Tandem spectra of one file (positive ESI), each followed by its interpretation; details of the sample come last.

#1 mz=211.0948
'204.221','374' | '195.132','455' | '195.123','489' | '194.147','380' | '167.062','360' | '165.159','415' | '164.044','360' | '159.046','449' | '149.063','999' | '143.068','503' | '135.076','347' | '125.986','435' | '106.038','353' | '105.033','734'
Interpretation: Ion formula probably C11H15O4+. This scan alone may not settle the call. Some main peaks are unassigned, so the spectrum may be mixed. Eluted at 153 s.

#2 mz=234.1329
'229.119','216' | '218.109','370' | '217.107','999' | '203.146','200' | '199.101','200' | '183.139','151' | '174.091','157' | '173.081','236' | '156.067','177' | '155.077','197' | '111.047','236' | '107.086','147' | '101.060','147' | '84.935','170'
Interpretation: Ion formula probably C10H20NO5+. Some main peaks are unassigned, so the spectrum may be mixed. Eluted at 106 s.

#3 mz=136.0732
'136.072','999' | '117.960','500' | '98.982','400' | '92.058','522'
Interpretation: Ion formula probably C6H11NNaO+. Another ion of the same compound would help confirm this. Eluted at 104 s.

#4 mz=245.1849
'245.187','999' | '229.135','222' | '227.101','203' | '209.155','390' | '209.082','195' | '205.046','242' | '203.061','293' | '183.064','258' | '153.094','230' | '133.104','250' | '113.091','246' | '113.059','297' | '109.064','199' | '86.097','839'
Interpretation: Ion formula probably C12H25N2O3+. This scan alone may not settle the call. Some main peaks are unassigned, so the spectrum may be mixed. Eluted at 134 s.

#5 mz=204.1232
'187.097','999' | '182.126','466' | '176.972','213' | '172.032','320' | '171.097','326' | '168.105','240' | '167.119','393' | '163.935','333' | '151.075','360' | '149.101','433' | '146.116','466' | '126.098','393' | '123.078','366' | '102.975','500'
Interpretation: Ion formula probably C9H18NO4+. Some main peaks are unassigned, so the spectrum may be mixed. Eluted at 126 s.

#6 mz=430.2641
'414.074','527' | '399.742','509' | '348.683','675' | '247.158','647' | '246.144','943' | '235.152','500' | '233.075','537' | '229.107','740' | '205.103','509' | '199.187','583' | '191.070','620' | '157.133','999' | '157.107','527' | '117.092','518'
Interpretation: Low-mass fragments fit 117.092 C6H13O2+. Formula: undetermined. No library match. Eluted at 137 s.

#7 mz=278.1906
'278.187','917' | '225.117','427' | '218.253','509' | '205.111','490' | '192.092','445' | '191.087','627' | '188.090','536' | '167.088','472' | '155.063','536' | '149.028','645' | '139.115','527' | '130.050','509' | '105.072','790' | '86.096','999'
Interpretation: Low-mass fragments fit 86.096 C5H12N+. Commonly read as 86.096 (leucine or isoleucine immonium), though other structures fit. Formula: undetermined. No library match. Eluted at 118 s.

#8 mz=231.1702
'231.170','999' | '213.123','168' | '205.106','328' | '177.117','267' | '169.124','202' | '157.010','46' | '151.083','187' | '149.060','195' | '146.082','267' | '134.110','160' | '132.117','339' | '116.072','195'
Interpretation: Ion formula probably C11H23N2O3+. This scan alone may not settle the call. Eluted at 114 s.

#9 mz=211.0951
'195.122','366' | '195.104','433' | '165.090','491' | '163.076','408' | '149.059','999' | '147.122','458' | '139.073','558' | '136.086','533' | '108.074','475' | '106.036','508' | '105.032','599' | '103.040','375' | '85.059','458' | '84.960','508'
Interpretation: Ion formula probably C11H15O4+. This scan alone may not settle the call. Some main peaks are unassigned, so the spectrum may be mixed. Eluted at 124 s.

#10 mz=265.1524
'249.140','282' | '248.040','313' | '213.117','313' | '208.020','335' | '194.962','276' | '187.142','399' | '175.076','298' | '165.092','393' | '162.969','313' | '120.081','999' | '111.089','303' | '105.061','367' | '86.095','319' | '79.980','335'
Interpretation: Ion formula probably C14H21N2O3+. This scan alone may not settle the call. Some main peaks are unassigned, so the spectrum may be mixed. Eluted at 124 s.

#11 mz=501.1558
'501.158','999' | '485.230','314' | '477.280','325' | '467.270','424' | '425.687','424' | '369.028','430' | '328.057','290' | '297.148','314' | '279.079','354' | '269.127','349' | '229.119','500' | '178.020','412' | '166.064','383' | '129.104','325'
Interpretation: Ion formula probably C20H30NaO13+. Another ion of the same compound would help confirm this. Some main peaks are unassigned, so the spectrum may be mixed. Eluted at 132 s.

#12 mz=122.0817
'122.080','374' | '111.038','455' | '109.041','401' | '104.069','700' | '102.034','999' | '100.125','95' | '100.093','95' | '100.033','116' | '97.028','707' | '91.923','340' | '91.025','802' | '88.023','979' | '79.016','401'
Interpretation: Low-mass fragments fit 104.069 C4H10NO2+. Formula: undetermined. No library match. Eluted at 108 s.

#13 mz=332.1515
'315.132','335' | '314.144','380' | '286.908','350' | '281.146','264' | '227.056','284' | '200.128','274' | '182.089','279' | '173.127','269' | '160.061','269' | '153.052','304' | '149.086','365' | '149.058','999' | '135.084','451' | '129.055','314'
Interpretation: Ion formula probably C18H22NO5+. This scan alone may not settle the call. Some main peaks are unassigned, so the spectrum may be mixed. Eluted at 121 s.

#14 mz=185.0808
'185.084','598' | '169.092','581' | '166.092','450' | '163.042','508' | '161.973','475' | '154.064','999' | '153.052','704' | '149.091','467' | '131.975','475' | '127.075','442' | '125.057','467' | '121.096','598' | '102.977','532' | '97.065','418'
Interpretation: Low-mass fragments fit 121.096 C4H13N2O2+. Formula: undetermined. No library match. Eluted at 134 s.

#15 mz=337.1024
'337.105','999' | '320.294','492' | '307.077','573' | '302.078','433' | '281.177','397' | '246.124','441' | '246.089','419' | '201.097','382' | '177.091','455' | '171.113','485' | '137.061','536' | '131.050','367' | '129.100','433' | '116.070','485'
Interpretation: Low-mass fragments fit 137.061 C8H9O2+, 116.070 C5H10NO2+. Formula: undetermined. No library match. Eluted at 137 s.

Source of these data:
Organism listed for the study: Homo sapiens
MS platform: maXis
Preparation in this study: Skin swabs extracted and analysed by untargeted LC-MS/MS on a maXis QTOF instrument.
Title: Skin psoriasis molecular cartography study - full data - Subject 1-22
